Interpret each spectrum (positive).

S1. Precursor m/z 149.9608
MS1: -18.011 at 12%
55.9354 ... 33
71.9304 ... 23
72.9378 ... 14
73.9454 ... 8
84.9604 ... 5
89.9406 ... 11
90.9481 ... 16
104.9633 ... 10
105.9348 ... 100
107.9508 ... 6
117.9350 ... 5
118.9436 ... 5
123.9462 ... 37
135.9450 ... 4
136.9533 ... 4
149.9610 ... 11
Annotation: Reads as inorganic or metal-containing ion. Observed at 21.9 min. Collision energy 30.

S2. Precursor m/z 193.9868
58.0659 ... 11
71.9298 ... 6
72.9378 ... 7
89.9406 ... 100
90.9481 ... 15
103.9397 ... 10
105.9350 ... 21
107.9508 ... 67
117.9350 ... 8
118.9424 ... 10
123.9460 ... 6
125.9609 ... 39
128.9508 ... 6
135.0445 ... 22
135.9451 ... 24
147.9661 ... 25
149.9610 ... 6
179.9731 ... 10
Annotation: Reads as inorganic or metal-containing ion. Observed at 21.9 min. Collision energy 30.

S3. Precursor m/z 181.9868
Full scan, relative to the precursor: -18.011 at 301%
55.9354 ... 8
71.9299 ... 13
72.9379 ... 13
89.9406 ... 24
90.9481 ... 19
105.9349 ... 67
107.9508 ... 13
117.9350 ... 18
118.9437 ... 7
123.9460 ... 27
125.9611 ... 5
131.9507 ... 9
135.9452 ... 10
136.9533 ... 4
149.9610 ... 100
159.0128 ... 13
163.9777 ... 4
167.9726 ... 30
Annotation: Reads as inorganic or metal-containing ion. Observed at 21.9 min. Collision energy 30.

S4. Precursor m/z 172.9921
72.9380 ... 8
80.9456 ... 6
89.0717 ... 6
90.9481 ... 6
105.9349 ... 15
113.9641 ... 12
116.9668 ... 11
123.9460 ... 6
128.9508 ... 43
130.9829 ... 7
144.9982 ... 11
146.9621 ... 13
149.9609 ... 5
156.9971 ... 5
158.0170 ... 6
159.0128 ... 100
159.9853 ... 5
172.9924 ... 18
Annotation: Reads as inorganic or metal-containing ion. Observed at 21.9 min. Collision energy 30.

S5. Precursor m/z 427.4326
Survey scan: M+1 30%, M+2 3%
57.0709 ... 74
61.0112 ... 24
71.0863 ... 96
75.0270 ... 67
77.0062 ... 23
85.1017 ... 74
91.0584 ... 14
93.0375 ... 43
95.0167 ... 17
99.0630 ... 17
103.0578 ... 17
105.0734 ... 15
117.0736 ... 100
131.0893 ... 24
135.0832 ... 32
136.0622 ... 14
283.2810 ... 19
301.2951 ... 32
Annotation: Small ions: 136.0622 C5H6N5+, 85.1017 C6H13+, 71.0863 C5H11+. Observed at 21.9 min. Collision energy 30.

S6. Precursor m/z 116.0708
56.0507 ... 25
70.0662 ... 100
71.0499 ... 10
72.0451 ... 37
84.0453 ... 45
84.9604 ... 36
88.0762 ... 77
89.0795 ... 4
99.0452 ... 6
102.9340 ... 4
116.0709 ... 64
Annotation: Likely formula C5H9NO2 ([M+H]+, ion C5H10NO2+). Observed at 21.9 min. Collision energy 30.
Peak assignments: 116.0709 precursor | 99.0452 C5H7O2+ | 88.0762 C4H10NO+ | 84.0453 C4H6NO+ | 72.0451 C3H6NO+ | 71.0499 C4H7O+ | 70.0662 C4H8N+ | 56.0507 C3H6N+

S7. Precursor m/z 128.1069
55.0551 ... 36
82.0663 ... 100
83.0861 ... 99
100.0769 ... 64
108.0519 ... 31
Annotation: Likely formula C7H13NO ([M+H]+, ion C7H14NO+). This scan alone may not settle the call. Observed at 21.9 min. Collision energy 30.
Peak assignments: 100.0769 C5H10NO+ | 83.0861 C6H11+ | 82.0663 C5H8N+ | 55.0551 C4H7+
Structure candidates for C7H13NO [M+H]+, most likely first: N-Cyclohexylformamide, O=CNC1CCCCC1 27% | Cyclohexanecarboxamide, NC(=O)C1CCCCC1 4% | none of these 69%

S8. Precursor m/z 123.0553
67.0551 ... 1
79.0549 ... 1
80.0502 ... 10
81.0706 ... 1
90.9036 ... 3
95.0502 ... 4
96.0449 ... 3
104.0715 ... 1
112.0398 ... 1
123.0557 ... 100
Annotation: Tentatively Nicotinamide, NC(=O)c1cccnc1 or a related isomer (C6H6N2O, [M+H]+). Class: Pyridines and derivatives. Observed at 21.9 min. Collision energy 30.
Peak assignments: 123.0557 precursor | 96.0449 C5H6NO+ | 80.0502 C5H6N+ | 67.0551 C5H7+
Structure candidates for C6H6N2O [M+H]+, most likely first: Nicotinamide, NC(=O)c1cccnc1 40% | none of these 60%

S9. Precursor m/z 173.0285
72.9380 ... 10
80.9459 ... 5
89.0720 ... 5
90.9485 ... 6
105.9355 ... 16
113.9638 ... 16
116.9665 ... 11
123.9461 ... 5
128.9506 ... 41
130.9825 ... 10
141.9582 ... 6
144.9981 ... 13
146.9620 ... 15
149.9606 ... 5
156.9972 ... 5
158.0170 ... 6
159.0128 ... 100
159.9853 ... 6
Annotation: Reads as inorganic or metal-containing ion. Observed at 21.9 min. Collision energy 30.

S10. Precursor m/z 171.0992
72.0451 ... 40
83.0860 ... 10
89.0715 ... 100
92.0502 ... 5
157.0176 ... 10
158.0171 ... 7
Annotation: Ion formula C12H12N+; adduct and structure open. What was isolated is the M+1 isotope of that ion. Observed at 21.9 min. Collision energy 30.

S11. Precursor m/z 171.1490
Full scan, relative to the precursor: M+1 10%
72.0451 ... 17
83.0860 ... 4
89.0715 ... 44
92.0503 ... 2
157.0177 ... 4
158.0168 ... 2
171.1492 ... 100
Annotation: [M+H]+ of C9H18N2O; best candidate, uncertain: 3-Cyclohexyl-1,1-dimethylurea, CN(C)C(=O)NC1CCCCC1. Observed at 21.9 min. Collision energy 30.
Peak assignments: 171.1492 precursor | 92.0503 C6H6N+ | 89.0715 C3H9N2O+ | 83.0860 C6H11+ | 72.0451 C3H6NO+
Structure candidates for C9H18N2O [M+H]+, most likely first: 3-Cyclohexyl-1,1-dimethylurea, CN(C)C(=O)NC1CCCCC1 65% | none of these 35%

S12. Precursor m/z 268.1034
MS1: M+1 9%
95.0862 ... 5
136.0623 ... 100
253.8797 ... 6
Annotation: [M+H]+ of C10H13N5O4; best candidate, uncertain: Adenosine, Nc1ncnc2c1ncn2C1OC(CO)C(O)C1O. Class: Purine nucleosides. Observed at 21.9 min. Collision energy 30.
Peak assignments: 136.0623 C5H6N5+ | 95.0862 C7H11+
Structure candidates for C10H13N5O4 [M+H]+, most likely first: Adenosine, Nc1ncnc2c1ncn2C1OC(CO)C(O)C1O 54% | none of these 46%

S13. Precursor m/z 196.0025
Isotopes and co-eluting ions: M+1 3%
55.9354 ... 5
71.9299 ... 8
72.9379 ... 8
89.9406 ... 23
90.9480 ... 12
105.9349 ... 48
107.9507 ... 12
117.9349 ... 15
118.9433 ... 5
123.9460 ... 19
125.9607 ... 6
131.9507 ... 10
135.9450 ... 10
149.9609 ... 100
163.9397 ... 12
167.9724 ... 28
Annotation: Reads as inorganic or metal-containing ion. Observed at 21.9 min. Collision energy 30.

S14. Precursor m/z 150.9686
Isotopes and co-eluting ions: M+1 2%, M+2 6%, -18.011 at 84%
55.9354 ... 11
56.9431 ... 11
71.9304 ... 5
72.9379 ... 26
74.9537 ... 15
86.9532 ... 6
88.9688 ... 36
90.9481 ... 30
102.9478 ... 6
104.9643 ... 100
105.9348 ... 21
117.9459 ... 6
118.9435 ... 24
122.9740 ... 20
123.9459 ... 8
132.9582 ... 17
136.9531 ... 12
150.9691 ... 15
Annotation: Reads as inorganic or metal-containing ion. Observed at 21.9 min. Collision energy 30.

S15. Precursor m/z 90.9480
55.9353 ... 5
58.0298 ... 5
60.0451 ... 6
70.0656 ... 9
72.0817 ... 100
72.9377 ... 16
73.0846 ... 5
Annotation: Mass differences fit H2O to 72.9377. Observed at 21.9 min. Collision energy 30.

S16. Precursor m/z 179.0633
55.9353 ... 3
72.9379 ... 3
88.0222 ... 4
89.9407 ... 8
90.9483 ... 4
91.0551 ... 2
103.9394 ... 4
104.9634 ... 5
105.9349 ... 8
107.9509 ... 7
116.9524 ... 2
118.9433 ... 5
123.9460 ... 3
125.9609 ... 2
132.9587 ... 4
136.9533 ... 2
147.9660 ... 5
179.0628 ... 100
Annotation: Reads as inorganic or metal-containing ion. Observed at 21.9 min. Collision energy 30.

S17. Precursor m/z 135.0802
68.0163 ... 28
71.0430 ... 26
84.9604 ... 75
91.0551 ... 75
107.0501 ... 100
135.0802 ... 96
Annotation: Likely formula C9H10O ([M+H]+, ion C9H11O+). Observed at 21.9 min. Collision energy 30.
Peak assignments: 135.0802 precursor | 107.0501 C7H7O+ | 91.0551 C7H7+
Structure candidates for C9H10O [M+H]+, most likely first: 1-ethoxy-4-methylcyclohexa-1,2,3,5-tetraene, CCOC1=C=C=C(C)C=C1 19% | 7-methylbicyclo[4.2.0]octa-1(6),2,4-trien-2-ol, CC1Cc2c(O)cccc21 11% | Chromane, c1ccc2c(c1)CCCO2 10% | Chavicol, C=CCc1ccc(O)cc1 8% | none of these 52%

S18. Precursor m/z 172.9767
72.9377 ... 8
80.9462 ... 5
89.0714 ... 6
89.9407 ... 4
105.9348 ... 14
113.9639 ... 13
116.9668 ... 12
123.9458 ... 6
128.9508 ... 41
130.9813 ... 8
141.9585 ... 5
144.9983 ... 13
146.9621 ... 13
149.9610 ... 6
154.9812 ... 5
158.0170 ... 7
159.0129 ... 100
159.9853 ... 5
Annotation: Reads as inorganic or metal-containing ion. Observed at 21.9 min. Collision energy 30.

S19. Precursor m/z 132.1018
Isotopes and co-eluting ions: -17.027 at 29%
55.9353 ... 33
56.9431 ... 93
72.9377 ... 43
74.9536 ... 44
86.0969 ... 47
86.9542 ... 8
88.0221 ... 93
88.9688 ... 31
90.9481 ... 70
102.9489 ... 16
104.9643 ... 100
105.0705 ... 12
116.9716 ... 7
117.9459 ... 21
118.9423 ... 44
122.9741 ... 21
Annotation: Ion formula C6H14NO2+; adduct and structure open. Some main peaks are unassigned, so the spectrum may be mixed. Observed at 21.9 min. Collision energy 30.

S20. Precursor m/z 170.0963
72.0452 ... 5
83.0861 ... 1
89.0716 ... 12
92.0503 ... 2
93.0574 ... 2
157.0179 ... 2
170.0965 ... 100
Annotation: Ion formula C12H12N+; adduct and structure open. Observed at 21.9 min. Collision energy 30.

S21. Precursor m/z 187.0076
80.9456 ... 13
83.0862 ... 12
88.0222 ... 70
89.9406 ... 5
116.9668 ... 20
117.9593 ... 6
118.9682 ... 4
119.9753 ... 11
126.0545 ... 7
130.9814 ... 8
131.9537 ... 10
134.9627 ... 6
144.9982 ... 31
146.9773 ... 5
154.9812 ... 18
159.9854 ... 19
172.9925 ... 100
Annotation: Mass differences fit C2H2O to 144.9982. The spectrum may be mixed. Observed at 21.9 min. Collision energy 30.

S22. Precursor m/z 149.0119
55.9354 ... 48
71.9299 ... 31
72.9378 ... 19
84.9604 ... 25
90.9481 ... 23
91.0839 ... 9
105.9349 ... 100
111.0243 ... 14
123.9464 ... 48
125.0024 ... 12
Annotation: Reads as inorganic or metal-containing ion. Observed at 21.9 min. Collision energy 30.

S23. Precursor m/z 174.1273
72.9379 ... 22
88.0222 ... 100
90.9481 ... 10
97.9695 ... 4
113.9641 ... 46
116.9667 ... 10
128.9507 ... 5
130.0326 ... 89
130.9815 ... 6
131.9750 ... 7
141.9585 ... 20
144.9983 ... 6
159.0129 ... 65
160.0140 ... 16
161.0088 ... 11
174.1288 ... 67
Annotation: Tentative composition C12H16N+. The call may need more than this one scan. Some main peaks are unassigned, so the spectrum may be mixed. The spectrum may be mixed. Observed at 21.9 min. Collision energy 30.

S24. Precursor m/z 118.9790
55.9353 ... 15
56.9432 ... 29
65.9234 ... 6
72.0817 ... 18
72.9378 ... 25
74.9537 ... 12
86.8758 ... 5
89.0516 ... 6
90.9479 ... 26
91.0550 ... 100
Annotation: Reads as inorganic or metal-containing ion. Observed at 21.9 min. Collision energy 30.

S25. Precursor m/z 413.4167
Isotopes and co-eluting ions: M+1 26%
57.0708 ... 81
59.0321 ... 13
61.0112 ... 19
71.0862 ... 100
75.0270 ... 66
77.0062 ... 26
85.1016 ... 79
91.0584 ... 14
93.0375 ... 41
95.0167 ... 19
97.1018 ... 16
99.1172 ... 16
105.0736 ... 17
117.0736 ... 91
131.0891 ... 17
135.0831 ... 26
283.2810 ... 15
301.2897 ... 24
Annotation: Small ions: 99.1172 C7H15+, 97.1018 C7H13+, 85.1016 C6H13+, 71.0862 C5H11+. Observed at 22.0 min. Collision energy 30.

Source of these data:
Organism or sample type: Homo sapiens
Instrument: Agilent 6545 QTOF
Genotype: KDM2B knockdown (shKDM2B)
Strain: MDA-MB-231
Material: breast cancer cells
Extract: 80% methanol
Sample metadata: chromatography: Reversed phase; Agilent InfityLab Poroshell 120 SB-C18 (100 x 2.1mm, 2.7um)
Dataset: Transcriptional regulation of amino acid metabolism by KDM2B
